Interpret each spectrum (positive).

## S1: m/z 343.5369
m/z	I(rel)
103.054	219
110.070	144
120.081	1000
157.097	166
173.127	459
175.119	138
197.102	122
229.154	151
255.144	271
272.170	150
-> No formula scored well. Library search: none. Elutes at 3.6 min.

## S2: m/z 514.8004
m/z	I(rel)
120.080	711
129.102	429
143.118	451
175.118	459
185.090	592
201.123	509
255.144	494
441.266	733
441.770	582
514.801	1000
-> No formula scored well. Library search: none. Elutes at 3.6 min.

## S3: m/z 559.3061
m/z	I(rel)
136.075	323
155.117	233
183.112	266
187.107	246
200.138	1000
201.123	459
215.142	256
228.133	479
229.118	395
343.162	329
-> Tentative composition C24H43N6O9+. A better scan would help confirm this. Elutes at 3.6 min.
Fragment ions: 136.075: C8H10NO+; 155.117: C8H15N2O+; 183.112: C9H15N2O2+; 187.107: C8H15N2O3+; 200.138: C9H18N3O2+; 201.123: C9H17N2O3+; 215.142: C15H19O+; 228.133: C10H18N3O3+; 229.118: C10H17N2O4+; 343.162: C16H25NO7+•

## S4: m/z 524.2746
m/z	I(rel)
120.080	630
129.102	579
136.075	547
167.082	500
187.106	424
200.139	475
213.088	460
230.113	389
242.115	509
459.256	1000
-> Low-mass fragments fit 136.075 C8H10NO+. Often a marker: 136.075 (tyrosine immonium); isomers are possible. Formula candidates: C24H43N3NaO6S+ (score 0.10, explains 87%). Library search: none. Elutes at 3.6 min.

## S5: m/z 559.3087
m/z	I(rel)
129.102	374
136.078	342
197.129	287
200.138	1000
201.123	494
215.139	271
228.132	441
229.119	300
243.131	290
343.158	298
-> Tentative composition C24H43N6O9+. A better scan would help confirm this. Elutes at 3.6 min.
Fragment ions: 200.138: C9H18N3O2+; 201.123: C9H17N2O3+; 228.132: C8H16N6O2+•; 229.119: C11H13N6+; 243.131: C9H17N5O3+•

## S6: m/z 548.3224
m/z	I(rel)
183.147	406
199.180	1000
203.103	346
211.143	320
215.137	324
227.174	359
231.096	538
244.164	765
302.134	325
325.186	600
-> Tentative composition C27H50NO8S+. This spectrum alone may not be enough to confirm it. Some main peaks are unassigned, so the spectrum may be mixed. Elutes at 3.6 min.

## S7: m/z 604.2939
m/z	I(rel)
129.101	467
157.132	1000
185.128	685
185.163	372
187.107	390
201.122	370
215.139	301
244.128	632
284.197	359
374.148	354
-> Tentative composition C29H42N5O9+. This spectrum alone may not be enough to confirm it. Elutes at 3.7 min.
Structure candidates for C29H41N5O9 [M+H]+, most likely first: beta-casochemotide-1, CC(C)C(NC(=O)C1CCCN1C(=O)C(N)Cc1ccc(O)cc1)C(=O)NC(CCC(=O)O)C(=O)N1CCCC1C(=O)O, p=39%; none of these, p=61%
Fragment ions: 185.128: C9H17N2O2+; 185.163: C10H21N2O+; 187.107: C8H15N2O3+; 201.122: C9H17N2O3+; 244.128: C10H18N3O4+

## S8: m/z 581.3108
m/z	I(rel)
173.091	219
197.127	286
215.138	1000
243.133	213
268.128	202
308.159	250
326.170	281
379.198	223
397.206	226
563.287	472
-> Low-mass fragments fit 173.091 C7H13N2O3+. No formula scored well. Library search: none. Elutes at 3.7 min.

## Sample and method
Organism or sample type: Mus musculus
Mass spectrometer: maXis
Preparation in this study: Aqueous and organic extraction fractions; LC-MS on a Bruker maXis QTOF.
Extract: aqueous
Study: Mouse dataset
